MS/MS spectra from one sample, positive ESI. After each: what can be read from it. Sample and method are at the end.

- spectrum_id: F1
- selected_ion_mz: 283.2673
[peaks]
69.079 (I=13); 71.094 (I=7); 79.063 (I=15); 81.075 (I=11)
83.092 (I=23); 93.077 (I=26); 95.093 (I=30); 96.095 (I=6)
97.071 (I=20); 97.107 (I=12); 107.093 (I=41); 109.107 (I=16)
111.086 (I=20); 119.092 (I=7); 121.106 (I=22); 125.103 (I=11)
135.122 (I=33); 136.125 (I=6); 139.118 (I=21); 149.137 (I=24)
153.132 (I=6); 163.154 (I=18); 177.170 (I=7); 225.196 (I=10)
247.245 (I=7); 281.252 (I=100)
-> Best ion formula, uncertain: C18H35O2+. Much of the strong signal is not assigned to this ion. Elutes at 431 s.

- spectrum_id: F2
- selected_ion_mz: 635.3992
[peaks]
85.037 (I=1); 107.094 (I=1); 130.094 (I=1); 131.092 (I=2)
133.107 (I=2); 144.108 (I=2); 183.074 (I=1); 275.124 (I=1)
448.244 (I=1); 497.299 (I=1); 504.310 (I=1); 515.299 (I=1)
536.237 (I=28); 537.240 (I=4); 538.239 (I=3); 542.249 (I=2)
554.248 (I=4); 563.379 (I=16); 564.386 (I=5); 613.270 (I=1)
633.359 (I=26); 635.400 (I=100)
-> Best ion formula, uncertain: C30H60NaO12+. This ion alone may not settle the call. Elutes at 360 s.

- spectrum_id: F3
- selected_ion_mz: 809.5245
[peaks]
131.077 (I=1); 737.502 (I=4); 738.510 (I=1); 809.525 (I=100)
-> Best ion formula, uncertain: C39H78NaO15+. This ion alone may not settle the call. Elutes at 395 s.
Peak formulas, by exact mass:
  809.525 = C39H78NaO15+ (precursor)
  737.502 = C36H74NaO13+ (loss of C3H4O2)

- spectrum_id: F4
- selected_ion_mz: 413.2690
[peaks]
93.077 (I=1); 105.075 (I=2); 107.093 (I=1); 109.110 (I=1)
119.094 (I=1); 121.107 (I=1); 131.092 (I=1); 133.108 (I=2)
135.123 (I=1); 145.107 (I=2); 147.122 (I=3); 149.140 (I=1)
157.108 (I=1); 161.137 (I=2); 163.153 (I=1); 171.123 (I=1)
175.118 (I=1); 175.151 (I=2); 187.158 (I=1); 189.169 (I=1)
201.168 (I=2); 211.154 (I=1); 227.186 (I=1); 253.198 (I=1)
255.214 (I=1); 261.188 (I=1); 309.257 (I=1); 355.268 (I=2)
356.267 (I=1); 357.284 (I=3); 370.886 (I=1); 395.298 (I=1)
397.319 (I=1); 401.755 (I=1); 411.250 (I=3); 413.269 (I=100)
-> Best ion formula, uncertain: C24H38NaO4+. Elutes at 350 s.

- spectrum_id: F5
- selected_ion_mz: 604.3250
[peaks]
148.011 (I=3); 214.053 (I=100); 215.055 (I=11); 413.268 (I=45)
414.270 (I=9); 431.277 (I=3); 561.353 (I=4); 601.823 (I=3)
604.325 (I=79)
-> Best ion formula, uncertain: C34H47NNaO7+. Elutes at 378 s.
Peak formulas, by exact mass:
  604.325 = C34H47NNaO7+ (precursor)
  214.053 = C12H8NO3+
Possible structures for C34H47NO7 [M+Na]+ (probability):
  CC(CCC(=O)O)C1CCC2C3C(O)CC4CC(OC(=O)CC5C(=O)Nc6ccccc65)CCC4(C)C3CC(O)C12C (in silico): 23%
  something else: 77%

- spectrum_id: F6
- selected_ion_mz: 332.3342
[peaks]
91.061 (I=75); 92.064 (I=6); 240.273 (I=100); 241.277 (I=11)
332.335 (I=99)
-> Ion formula C23H42N+; adduct and structure open. This scan alone may not settle the call. Much of the strong signal is not assigned to this ion. Elutes at 422 s.

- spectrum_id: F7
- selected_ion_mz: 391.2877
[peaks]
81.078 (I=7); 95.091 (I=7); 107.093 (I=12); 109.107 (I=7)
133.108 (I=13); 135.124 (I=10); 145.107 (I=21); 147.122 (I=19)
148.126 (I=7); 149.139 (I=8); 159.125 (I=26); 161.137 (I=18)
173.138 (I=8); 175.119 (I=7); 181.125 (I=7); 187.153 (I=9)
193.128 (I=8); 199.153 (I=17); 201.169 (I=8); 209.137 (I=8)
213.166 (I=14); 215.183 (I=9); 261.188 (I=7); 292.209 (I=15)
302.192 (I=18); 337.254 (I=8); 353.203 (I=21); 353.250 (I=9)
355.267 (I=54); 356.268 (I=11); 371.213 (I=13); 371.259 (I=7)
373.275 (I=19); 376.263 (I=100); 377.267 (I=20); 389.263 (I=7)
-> Ion formula C24H39O4+; adduct and structure open. Elutes at 342 s.

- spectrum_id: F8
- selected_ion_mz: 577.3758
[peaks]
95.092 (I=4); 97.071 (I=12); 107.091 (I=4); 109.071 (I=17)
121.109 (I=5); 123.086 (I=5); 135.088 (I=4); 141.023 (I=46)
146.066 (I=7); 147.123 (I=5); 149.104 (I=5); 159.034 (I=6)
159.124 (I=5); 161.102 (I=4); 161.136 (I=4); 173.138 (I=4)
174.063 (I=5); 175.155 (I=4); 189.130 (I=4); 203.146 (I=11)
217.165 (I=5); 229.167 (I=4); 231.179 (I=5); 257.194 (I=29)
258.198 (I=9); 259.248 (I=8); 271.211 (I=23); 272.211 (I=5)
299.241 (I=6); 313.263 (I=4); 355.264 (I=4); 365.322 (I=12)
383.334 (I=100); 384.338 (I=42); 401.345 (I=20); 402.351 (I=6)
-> Ion C33H53O8+, likely [M+H]+ of C33H52O8; structure open. Likely class: Steroids and steroid derivatives. Elutes at 392 s.
Peak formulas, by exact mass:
  401.345 = C27H45O2+
  383.334 = C27H43O+
  365.322 = C27H41+
  355.264 = C24H35O2+
  299.241 = C21H31O+
  257.194 = C18H25O+
  189.130 = C13H17O+

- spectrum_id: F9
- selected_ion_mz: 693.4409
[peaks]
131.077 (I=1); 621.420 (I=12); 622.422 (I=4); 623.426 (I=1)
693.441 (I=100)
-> Ion C33H66NaO13+, likely [M+Na]+ of C33H66O13; structure open. This ion alone may not settle the call. Elutes at 361 s.

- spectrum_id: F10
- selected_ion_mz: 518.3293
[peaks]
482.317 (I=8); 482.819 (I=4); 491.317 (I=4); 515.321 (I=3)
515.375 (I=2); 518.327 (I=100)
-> Best ion formula, uncertain: C26H49NO7P+. This scan alone may not settle the call. Elutes at 424 s.

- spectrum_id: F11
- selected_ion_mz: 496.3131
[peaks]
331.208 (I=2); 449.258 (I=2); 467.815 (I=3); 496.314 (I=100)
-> Best ion formula, uncertain: C24H48O8P+. What was isolated is the M+1 isotope of that ion. Elutes at 430 s.

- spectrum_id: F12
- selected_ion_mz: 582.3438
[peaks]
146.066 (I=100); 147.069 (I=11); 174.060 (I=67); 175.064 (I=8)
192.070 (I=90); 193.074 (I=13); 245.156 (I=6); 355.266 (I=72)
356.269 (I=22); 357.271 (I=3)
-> Ion formula C34H48NO7+; adduct and structure open. This scan alone may not settle the call. Elutes at 376 s.

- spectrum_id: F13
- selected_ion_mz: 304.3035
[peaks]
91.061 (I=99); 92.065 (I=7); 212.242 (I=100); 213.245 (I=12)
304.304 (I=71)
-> Best ion formula, uncertain: C21H38N+. This scan alone may not settle the call. Much of the strong signal is not assigned to this ion. Elutes at 387 s.

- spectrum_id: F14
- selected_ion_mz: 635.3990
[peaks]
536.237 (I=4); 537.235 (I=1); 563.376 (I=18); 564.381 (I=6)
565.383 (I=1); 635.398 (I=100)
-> Ion C30H60NaO12+, likely [M+Na]+ of C30H60O12; structure open. This ion alone may not settle the call. Elutes at 348 s.
Peak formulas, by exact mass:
  635.398 = C30H60NaO12+ (precursor)
  563.376 = C27H56NaO10+ (loss of C3H4O2)

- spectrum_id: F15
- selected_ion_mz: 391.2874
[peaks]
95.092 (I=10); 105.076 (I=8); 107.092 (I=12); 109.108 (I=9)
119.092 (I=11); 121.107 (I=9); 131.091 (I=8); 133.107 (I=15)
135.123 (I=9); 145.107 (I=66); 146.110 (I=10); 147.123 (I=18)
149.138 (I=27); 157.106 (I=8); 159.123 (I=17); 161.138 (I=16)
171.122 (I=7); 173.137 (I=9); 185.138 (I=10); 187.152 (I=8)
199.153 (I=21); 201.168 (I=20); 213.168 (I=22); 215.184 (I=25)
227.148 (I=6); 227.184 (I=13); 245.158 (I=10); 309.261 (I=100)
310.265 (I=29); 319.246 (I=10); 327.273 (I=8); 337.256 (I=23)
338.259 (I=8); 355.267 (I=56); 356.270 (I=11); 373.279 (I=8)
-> Ion formula C24H39O4+; adduct and structure open. This scan alone may not settle the call. Much of the strong signal is not assigned to this ion. Elutes at 349 s.

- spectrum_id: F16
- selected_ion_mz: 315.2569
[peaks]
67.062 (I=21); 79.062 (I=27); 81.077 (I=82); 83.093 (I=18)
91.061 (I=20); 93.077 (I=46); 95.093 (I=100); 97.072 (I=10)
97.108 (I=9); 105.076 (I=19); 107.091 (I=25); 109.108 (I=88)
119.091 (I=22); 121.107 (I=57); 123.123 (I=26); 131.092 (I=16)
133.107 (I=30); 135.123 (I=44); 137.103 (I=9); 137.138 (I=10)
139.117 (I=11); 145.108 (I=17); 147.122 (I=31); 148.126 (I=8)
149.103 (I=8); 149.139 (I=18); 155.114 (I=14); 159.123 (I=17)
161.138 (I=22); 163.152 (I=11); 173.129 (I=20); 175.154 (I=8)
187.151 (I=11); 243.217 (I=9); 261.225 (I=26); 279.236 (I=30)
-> Ion C18H35O4+, likely [M+H]+ of C18H34O4; structure open. Much of the strong signal is not assigned to this ion. Elutes at 344 s.

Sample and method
Mass spectrometer: impact
Study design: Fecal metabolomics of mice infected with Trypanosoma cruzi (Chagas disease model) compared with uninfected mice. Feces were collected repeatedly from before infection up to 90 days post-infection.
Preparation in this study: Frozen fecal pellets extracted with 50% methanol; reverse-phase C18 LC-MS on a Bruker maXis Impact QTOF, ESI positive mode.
Run type: pooled QC
Method: LC-MS C18 positive ESI, maXis Impact
